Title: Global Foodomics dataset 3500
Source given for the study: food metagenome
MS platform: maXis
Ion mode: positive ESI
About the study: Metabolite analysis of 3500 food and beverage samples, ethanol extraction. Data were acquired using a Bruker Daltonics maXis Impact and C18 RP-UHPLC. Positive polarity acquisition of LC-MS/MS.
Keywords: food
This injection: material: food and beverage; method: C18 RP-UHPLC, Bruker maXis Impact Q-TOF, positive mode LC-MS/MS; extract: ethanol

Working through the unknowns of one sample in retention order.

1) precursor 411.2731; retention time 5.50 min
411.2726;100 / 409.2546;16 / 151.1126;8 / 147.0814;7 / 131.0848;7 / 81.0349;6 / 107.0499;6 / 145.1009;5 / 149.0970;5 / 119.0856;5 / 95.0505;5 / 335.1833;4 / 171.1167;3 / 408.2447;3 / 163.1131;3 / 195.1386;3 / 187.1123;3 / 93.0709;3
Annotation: Fragments with one fitting formula: 163.1131 C11H15O+, 151.1126 C10H15O+, 149.0970 C10H13O+, 119.0856 C9H11+, 107.0499 C7H7O+, 95.0505 C6H7O+, 93.0709 C7H9+.

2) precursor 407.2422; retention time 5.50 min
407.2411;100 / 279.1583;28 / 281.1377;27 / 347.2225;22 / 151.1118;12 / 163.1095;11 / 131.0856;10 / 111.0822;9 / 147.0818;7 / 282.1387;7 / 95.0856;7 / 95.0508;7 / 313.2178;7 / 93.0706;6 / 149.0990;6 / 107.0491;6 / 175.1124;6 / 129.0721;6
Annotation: Best ion formula, uncertain: C21H36NaO6+. Estimated probability 0.81.
Assigned peaks: 93.0706 C7H9+; 95.0856 C7H11+; 107.0491 C7H7O+; 131.0856 C10H11+; 147.0818 C10H11O+; 151.1118 C10H15O+; 163.1095 C9H16NaO+; 175.1124 C12H15O+; 279.1583 C14H24NaO4+ (loss of C7H12O2); 281.1377 C13H22NaO5+ (loss of C8H14O); 313.2178 C21H29O2+ (loss of H7NaO4); 407.2411 C21H36NaO6+ (precursor)

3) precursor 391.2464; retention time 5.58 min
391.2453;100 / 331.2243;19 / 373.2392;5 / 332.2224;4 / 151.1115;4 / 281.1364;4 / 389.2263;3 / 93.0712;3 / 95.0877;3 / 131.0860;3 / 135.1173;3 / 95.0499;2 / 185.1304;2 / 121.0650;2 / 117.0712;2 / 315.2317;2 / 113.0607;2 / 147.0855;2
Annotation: Best ion formula, uncertain: C21H36NaO5+.

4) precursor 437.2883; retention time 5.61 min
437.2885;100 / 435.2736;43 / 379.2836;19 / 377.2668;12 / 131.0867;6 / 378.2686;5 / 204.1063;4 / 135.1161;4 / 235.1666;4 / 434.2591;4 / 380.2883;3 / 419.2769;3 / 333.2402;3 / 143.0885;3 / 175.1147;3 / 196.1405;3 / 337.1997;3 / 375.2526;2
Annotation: Best ion formula, uncertain: C23H42NaO6+.

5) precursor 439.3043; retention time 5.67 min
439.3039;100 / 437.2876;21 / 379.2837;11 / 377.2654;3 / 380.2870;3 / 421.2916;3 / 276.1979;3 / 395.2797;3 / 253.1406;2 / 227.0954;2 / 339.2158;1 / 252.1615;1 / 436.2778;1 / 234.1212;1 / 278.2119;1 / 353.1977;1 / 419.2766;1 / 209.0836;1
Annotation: Best ion formula, uncertain: C20H43N2O8+.

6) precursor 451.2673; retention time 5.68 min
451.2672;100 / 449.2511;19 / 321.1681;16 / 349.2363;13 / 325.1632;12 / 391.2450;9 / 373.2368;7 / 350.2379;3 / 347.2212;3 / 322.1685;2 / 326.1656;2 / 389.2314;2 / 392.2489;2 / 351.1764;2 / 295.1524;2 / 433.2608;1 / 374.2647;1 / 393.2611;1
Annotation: Best ion formula, uncertain: C23H40NaO7+. Estimated probability 0.51.
Assigned peaks: 295.1524 C14H24NaO5+ (loss of C9H16O2); 321.1681 C16H26NaO5+ (loss of C7H14O2); 325.1632 C15H26NaO6+ (loss of C8H14O); 347.2212 C19H32NaO4+ (loss of C4H8O3); 349.2363 C19H34NaO4+ (loss of C4H6O3); 373.2368 C21H34NaO4+ (loss of C2H6O3); 389.2314 C21H34NaO5+ (loss of C2H6O2); 433.2608 C23H38NaO6+ (loss of H2O); 451.2672 C23H40NaO7+ (precursor)

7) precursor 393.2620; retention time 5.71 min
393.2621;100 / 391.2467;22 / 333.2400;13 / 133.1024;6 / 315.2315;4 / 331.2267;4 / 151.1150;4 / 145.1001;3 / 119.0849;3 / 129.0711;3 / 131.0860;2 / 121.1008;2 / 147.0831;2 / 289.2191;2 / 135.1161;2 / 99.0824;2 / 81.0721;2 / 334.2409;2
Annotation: Ion C21H38NaO5+, likely [M+Na]+ of C21H38O5; structure open.

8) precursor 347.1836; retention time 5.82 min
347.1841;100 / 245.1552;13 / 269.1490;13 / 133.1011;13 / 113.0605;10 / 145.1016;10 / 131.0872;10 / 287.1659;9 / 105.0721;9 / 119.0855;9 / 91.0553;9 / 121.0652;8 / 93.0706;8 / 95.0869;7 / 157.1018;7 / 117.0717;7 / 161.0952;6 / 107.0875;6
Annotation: Best ion formula, uncertain: C18H28NaO5+. Estimated probability 0.76.
Assigned peaks: 91.0553 C7H7+; 93.0706 C7H9+; 95.0869 C7H11+; 113.0605 C6H9O2+; 119.0855 C9H11+; 121.0652 C8H9O+; 131.0872 C10H11+; 133.1011 C10H13+; 145.1016 C11H13+; 157.1018 C12H13+ (loss of C6H15NaO5); 161.0952 C9H14NaO+ (loss of C9H14O4); 245.1552 C16H21O2+ (loss of C2H7NaO3); 287.1659 C18H23O3+ (loss of H5NaO2); 347.1841 C18H28NaO5+ (precursor)

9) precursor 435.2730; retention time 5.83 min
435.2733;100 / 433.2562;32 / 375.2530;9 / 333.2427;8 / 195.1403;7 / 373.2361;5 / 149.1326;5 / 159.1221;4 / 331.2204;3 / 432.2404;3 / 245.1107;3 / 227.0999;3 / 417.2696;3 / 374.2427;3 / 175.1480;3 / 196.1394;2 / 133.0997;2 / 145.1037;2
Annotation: Best ion formula, uncertain: C23H40NaO6+.

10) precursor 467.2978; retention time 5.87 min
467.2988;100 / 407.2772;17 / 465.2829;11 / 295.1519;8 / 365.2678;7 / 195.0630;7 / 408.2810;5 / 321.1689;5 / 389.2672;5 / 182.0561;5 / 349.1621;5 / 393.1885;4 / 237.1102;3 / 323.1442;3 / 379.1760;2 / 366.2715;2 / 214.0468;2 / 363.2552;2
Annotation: Ion C24H44NaO7+, likely [M+Na]+ of C24H44O7; structure open. Estimated probability 0.70.
Assigned peaks: 195.0630 C8H12NaO4+; 237.1102 C11H18NaO4+; 295.1519 C14H24NaO5+ (loss of C10H20O2); 321.1689 C16H26NaO5+ (loss of C8H18O2); 363.2552 C22H35O4+ (loss of C2H9NaO3); 365.2678 C20H38NaO4+ (loss of C4H6O3); 389.2672 C22H38NaO4+ (loss of C2H6O3); 407.2772 C22H40NaO5+ (loss of C2H4O2); 467.2988 C24H44NaO7+ (precursor)

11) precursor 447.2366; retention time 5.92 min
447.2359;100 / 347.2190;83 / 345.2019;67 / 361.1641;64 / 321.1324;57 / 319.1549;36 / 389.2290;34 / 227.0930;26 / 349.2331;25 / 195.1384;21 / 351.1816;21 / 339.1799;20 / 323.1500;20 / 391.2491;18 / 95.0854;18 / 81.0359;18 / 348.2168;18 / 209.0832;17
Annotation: Best ion formula, uncertain: C23H36NaO7+. Estimated probability 0.59.
Assigned peaks: 95.0854 C7H11+; 195.1384 C12H19O2+; 209.0832 C11H13O4+; 227.0930 C11H15O5+; 321.1324 C15H22NaO6+ (loss of C8H14O); 339.1799 C16H28NaO6+ (loss of C7H8O); 361.1641 C18H26NaO6+ (loss of C5H10O); 447.2359 C23H36NaO7+ (precursor)

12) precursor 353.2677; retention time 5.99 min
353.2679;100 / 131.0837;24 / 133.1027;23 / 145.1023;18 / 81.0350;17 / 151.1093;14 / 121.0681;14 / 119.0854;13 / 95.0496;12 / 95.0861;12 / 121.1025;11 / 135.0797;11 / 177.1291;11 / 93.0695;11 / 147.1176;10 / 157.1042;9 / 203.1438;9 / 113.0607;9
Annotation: Fragments with one fitting formula: 147.1176 C11H15+, 145.1023 C11H13+, 133.1027 C10H13+, 121.1025 C9H13+, 119.0854 C9H11+, 113.0607 C6H9O2+, 95.0861 C7H11+, 93.0695 C7H9+.

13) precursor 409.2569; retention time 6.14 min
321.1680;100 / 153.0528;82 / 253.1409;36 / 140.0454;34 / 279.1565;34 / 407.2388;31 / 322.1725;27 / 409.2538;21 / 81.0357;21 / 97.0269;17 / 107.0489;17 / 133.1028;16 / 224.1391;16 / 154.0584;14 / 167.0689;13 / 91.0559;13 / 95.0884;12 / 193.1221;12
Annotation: Fragments with one fitting formula: 140.0454 C5H6N3O2+, 133.1028 C10H13+.

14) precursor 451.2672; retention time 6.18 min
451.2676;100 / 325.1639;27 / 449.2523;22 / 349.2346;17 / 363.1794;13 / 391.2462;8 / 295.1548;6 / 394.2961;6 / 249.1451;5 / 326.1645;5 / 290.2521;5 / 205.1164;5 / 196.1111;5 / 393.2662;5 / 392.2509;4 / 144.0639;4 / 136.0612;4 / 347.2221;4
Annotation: Precursor loses C2H4O2 to 391.2462.

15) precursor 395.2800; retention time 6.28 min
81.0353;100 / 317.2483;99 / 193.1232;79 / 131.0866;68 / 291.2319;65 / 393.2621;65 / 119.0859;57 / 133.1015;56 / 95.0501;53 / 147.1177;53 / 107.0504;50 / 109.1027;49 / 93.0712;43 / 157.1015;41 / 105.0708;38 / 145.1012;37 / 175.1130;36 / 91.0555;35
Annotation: Ion C23H39O5+, likely [M+H]+ of C23H38O5; structure open. Estimated probability 0.72.
Assigned peaks: 91.0555 C7H7+; 93.0712 C7H9+; 95.0501 C6H7O+; 105.0708 C8H9+; 107.0504 C7H7O+; 109.1027 C8H13+; 119.0859 C9H11+; 131.0866 C10H11+; 133.1015 C10H13+; 145.1012 C11H13+; 147.1177 C11H15+; 157.1015 C12H13+; 175.1130 C12H15O+; 193.1232 C12H17O2+; 291.2319 C19H31O2+ (loss of C4H8O3); 317.2483 C21H33O2+ (loss of C2H6O3)
